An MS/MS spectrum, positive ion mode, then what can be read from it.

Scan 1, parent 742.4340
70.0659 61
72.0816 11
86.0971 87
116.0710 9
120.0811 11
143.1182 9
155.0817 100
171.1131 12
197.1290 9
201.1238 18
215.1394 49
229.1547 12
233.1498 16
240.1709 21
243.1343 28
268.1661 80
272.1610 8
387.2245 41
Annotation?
By mass alone: 120.0811 C8H10N+, 116.0710 C5H10NO2+, 86.0971 C5H12N+, 72.0816 C4H10N+, 70.0659 C4H8N+. Often a marker: 86.0971 (leucine or isoleucine immonium), 70.0659 (proline immonium); isomers are possible. No formula scored well. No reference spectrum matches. Observed at 9.6 min.

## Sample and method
Organism or sample type: Mus musculus
Instrument: Q-Exactive
Study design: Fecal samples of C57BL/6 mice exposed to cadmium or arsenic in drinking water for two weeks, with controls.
Material: feces
Medium: drinking water
Time: 2 weeks exposure
Strain: C57BL/6
Method: nanoLC Q-Exactive positive DDA
Project: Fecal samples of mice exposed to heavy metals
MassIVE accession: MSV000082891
